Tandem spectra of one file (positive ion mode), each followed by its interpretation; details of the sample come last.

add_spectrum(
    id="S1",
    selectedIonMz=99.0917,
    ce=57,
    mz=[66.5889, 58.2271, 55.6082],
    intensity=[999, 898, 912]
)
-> Ion formula C5H11N2+; adduct and structure open. This scan alone may not settle the call. Some main peaks are unassigned, so the spectrum may be mixed. Eluted at 62 s.

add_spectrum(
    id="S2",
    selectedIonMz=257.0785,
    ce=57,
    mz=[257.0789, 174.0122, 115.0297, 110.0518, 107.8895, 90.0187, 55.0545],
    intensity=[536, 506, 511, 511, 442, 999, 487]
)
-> Ion formula C10H18KO5+; adduct and structure open. This ion alone may not settle the call. Some main peaks are unassigned, so the spectrum may be mixed. Eluted at 64 s.

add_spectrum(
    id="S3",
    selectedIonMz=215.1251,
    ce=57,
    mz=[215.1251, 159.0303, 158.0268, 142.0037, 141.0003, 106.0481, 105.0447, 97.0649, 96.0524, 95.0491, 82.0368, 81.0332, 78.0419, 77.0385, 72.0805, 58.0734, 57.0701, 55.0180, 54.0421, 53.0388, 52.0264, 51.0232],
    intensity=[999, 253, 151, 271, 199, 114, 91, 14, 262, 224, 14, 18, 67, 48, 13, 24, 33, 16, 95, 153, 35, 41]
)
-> Ion formula C9H20NaO4+; adduct and structure open. This ion alone may not settle the call. Eluted at 72 s.

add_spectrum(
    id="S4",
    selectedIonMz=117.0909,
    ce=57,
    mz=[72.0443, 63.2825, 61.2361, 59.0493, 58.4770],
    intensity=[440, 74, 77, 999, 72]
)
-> Ion formula C6H13O2+; adduct and structure open. Eluted at 72 s.
Assigned peaks: m/z 59.0493 C3H7O+

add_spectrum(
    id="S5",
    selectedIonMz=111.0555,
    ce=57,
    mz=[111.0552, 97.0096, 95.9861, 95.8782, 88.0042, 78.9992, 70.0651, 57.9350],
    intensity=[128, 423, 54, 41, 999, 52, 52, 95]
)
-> Tentative composition C5H7N2O+. This scan alone may not settle the call. Some main peaks are unassigned, so the spectrum may be mixed. The spectrum may be mixed. Eluted at 86 s.

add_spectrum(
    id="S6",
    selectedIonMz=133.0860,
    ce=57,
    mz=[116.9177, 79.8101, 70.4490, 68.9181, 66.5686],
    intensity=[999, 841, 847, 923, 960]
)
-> Ion formula C6H13O3+; adduct and structure open. This scan alone may not settle the call. Some main peaks are unassigned, so the spectrum may be mixed. Eluted at 91 s.

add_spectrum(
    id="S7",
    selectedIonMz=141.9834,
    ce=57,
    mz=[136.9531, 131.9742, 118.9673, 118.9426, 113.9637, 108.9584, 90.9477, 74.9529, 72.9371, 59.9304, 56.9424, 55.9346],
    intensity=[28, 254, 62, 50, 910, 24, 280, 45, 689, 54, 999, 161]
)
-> Likely inorganic or metal-containing ion. The spectrum may be mixed. Eluted at 96 s.

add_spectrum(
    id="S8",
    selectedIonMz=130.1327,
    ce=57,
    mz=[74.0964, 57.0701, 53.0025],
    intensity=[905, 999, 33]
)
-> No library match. No confident formula. By mass alone: 74.0964 C4H12N+, 57.0701 C4H9+. The spectrum may be mixed. Eluted at 106 s.

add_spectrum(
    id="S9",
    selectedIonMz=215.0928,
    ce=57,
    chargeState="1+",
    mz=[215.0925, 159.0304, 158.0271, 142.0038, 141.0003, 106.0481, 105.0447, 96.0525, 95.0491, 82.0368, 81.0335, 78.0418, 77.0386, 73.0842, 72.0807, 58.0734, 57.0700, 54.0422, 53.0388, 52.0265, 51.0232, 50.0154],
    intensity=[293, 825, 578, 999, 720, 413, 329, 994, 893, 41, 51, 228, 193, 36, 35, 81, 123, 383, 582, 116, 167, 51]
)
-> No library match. No confident formula. Losses from the precursor: C4H8 to 159.0304. By mass alone: 105.0447 C6H5N2+, 95.0491 C6H7O+, 81.0335 C5H5O+, 77.0386 C6H5+, 57.0700 C4H9+, 53.0388 C4H5+, 51.0232 C4H3+. Eluted at 108 s.

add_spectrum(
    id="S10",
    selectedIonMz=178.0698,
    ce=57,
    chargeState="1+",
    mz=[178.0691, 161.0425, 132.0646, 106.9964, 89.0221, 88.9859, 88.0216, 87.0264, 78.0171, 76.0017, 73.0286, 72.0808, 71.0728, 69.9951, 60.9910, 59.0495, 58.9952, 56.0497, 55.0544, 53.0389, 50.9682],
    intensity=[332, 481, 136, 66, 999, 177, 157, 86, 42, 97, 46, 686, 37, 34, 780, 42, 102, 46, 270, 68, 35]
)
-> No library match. No confident formula. Losses from the precursor: NH3 to 161.0425, CH2O2 to 132.0646. By mass alone: 72.0808 C4H10N+, 53.0389 C4H5+. Eluted at 135 s.

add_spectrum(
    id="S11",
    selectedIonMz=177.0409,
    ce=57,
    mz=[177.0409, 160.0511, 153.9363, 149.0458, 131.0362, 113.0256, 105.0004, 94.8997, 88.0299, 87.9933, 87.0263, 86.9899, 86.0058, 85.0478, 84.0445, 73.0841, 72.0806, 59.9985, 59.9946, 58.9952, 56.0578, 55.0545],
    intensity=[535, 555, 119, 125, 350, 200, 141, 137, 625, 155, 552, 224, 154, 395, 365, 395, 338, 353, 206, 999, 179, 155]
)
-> Ion formula C6H10NO3S+; adduct and structure open. What was isolated is the M+1 isotope of that ion. The spectrum may be mixed. Eluted at 179 s.

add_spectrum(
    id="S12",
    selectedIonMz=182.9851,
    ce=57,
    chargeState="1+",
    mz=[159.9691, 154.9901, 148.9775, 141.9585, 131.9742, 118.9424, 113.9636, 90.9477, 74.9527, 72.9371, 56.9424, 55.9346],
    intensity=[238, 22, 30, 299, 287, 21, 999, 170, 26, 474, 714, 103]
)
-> Likely inorganic or metal-containing ion. Eluted at 185 s.

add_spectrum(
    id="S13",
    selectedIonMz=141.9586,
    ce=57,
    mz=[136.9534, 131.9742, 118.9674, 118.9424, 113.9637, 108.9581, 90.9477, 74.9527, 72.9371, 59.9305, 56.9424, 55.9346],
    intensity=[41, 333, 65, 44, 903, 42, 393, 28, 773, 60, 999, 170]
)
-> Likely inorganic or metal-containing ion. Eluted at 187 s.

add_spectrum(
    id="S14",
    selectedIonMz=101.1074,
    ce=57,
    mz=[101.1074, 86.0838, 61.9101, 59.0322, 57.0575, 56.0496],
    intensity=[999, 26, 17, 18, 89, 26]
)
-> Ion C5H13N2+, likely [M+H]+ of C5H12N2; structure open. Eluted at 205 s.
Possible structures (probability): dimethylaminomethylidene(dimethyl)azanium, CN(C)C=[N+](C)C as [M]+, p=11%; (1-methylpyrrolidin-1-ium-1-yl)azanide, C[N+]1([NH-])CCCC1 as [M+H]+, p=5%; something else, p=84%
Assigned peaks: m/z 101.1074 C5H13N2+ (precursor); m/z 56.0496 C3H6N+

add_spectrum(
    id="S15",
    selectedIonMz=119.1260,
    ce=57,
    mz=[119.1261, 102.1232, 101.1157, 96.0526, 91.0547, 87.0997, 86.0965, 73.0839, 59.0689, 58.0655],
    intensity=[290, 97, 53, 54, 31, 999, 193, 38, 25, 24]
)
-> Ion formula C6H16NO+; adduct and structure open. What was isolated is the M+1 isotope of that ion. Eluted at 223 s.

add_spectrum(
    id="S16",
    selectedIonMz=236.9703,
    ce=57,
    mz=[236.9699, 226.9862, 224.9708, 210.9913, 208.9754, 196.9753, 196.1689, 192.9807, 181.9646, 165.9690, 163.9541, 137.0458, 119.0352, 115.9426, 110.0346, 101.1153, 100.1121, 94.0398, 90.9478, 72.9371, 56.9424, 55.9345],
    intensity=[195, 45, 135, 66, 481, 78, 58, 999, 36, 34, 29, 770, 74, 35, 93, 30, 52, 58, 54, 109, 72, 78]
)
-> Likely inorganic or metal-containing ion. Eluted at 287 s.

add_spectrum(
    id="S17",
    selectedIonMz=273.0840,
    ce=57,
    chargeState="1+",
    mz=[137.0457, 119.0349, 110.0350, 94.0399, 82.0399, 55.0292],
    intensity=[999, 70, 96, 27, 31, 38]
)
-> Tentative composition C10H9N8O2+. Eluted at 296 s.
Assigned peaks: m/z 137.0457 C5H5N4O+; m/z 119.0349 C5H3N4+; m/z 110.0350 C4H4N3O+

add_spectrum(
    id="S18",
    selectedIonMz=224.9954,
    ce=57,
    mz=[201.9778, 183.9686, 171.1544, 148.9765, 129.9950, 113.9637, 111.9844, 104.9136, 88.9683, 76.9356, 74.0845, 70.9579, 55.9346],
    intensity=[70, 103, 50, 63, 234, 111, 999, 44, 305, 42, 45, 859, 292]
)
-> Likely inorganic or metal-containing ion. Eluted at 315 s.

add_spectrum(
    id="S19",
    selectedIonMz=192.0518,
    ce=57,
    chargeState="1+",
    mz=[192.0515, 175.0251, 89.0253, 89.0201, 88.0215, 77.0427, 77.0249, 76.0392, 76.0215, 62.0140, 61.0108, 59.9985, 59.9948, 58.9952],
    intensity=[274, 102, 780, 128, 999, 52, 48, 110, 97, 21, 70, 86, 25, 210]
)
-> Ion C6H11N2O3S+, likely [M+H]+ of C6H10N2O3S; structure open. What was isolated is the M+1 isotope of that ion. Eluted at 323 s.

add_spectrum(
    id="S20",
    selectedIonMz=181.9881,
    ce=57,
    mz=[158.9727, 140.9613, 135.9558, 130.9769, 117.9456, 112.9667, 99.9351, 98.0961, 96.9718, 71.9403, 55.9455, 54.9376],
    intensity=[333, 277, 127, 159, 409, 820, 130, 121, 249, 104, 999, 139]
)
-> Likely inorganic or metal-containing ion. Eluted at 335 s.

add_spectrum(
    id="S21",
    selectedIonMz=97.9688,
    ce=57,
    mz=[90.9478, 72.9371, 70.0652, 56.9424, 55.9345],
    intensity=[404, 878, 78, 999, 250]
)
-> Likely inorganic or metal-containing ion. Eluted at 357 s.

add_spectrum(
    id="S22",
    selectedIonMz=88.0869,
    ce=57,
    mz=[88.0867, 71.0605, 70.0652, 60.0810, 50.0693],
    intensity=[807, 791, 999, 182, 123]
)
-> Ion C3H10N3+, likely [M+H]+ of C3H9N3; structure open. The spectrum may be mixed. Eluted at 358 s.

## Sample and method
Sample origin: Homo sapiens
MS platform: Thermo Q Exactive HF hybrid Orbitrap
Material: A549 cells
Treatment: mock infection (DMEM only)
Time: 4 days
Strain: A549
Sample: genotype: Human
Dataset: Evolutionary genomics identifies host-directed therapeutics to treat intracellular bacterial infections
